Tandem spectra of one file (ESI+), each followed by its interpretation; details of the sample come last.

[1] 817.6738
184.0746 <100>
119.0911 <12>
491.1326 <11>
635.5757 <10>
298.9913 <10>
249.2572 <10> "C18H33+"
754.0594 <9>
779.0117 <9>
511.8534 <9>
632.6724 <9> "C43H86NO+"
634.5688 <9>
438.7500 <9>
419.8791 <9>
185.0723 <8>
488.8138 <8>
673.1960 <8>
482.1520 <8>
815.5085 <8>
Assignment: Likely the lipid PC O-38:2 (C46H90NO7P, [M+NH4]+). A better scan would help confirm this. Confidence 0.73. RT 7.3 min.

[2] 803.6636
184.0741 <100> "C5H15NO4P+"
109.1110 <13>
125.0047 <10>
264.8434 <10>
418.7480 <9>
484.9457 <9>
131.9071 <8>
659.7363 <8>
323.2644 <8>
505.1884 <8>
185.0765 <8>
468.9704 <8>
661.5833 <8>
96.9172 <8>
99.9900 <8>
606.5292 <8>
184.1978 <7>
659.5996 <7>
Assignment: Tentative composition C45H92N2O7P+. Confidence 0.57. RT 7.4 min.

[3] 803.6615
184.0735 <100> "C5H15NO4P+"
397.8073 <12>
574.9299 <11>
559.0266 <10>
683.4943 <10>
176.1148 <10>
141.1665 <9>
580.3285 <9>
135.0049 <9>
475.1854 <9>
581.3105 <9>
110.1046 <8>
659.6024 <8>
256.8209 <8>
483.7733 <8>
509.4463 <7>
662.6089 <7> "C42H80NO4+"
331.1678 <7>
Assignment: Tentative composition C45H92N2O7P+. RT 7.4 min.

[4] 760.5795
184.0742 <100>
204.0642 <14>
186.0756 <11> "C8H12NO4+"
369.8153 <11>
661.6111 <11>
169.1961 <10> "C12H25+"
231.0579 <10>
318.7767 <9>
364.8511 <9>
517.0206 <9>
656.6404 <9>
722.3691 <9>
686.8032 <9>
204.0869 <9> "C8H14NO5+"
457.1303 <9>
636.4283 <9>
181.0449 <8>
523.4451 <8> "C29H64O5P+"
Assignment: Tentatively the lipid PC 34:1 (C42H82NO8P, [M+H]+). A better scan would help confirm this. Confidence 0.66. RT 7.8 min.

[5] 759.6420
184.0747 <100>
284.1731 <12>
185.0792 <10>
459.6798 <9>
251.1440 <9> "C18H19O+"
490.6531 <9>
661.6142 <8>
628.0516 <8>
416.9032 <7>
282.3097 <7>
88.0610 <7>
623.5016 <7>
381.9239 <7>
475.2287 <7>
204.0854 <7>
366.1510 <7>
146.9808 <6>
269.1764 <6>
Assignment: Tentatively the lipid SM 38:1;O2 (C43H87N2O6P, [M+H]+). Confidence 0.57. RT 8.1 min.

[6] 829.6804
184.0751 <100> "C12H10NO+"
689.6376 <16>
185.0812 <14>
447.2693 <9>
691.6589 <8>
162.9741 <8>
121.1217 <7>
340.2881 <7>
158.1505 <7>
97.1052 <7>
566.4257 <7>
576.4973 <7> "C36H66NO4+"
264.2682 <7> "C18H34N+"
184.1028 <6>
372.9994 <6>
498.7001 <6>
107.0887 <6>
180.0222 <6>
Assignment: Tentative composition C47H94N2O7P+. Confidence 0.57. RT 8.2 min.

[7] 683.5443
353.2672 <100>
354.2736 <29>
355.2648 <14> "C24H35O2+"
353.3289 <11>
351.2507 <10>
551.3406 <8>
176.0671 <8>
589.2020 <8>
135.0026 <8>
204.1495 <8>
322.2038 <8>
352.2685 <7>
569.2245 <7>
305.2523 <7>
553.1973 <7>
575.4925 <7> "C33H67O7+"
623.3429 <7>
117.0501 <7>
Assignment: Composition C38H76NaO8+; not identified further. A better scan would help confirm this. Confidence 0.91. RT 8.4 min.

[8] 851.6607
184.0749 <100>
185.0778 <13>
204.0860 <12>
807.9860 <12>
234.1779 <11>
606.5559 <9>
796.5714 <9>
792.5940 <8> "C46H83NO7P+ (loss of C3H9N)"
811.5875 <8>
391.8828 <8>
734.5166 <8>
138.0546 <7> "C7H8NO2+"
186.0732 <7>
849.5093 <7>
299.2704 <7> "C17H35N2O2+"
325.0470 <7>
128.9515 <7>
205.2019 <7>
Assignment: Tentatively the lipid SM 44:5;O3 (C49H91N2O7P, [M+H]+). Confidence 0.55. RT 8.8 min.

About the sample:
Acquired on: maXis
Run type: blank
Project: CF Strains ASM Media
MassIVE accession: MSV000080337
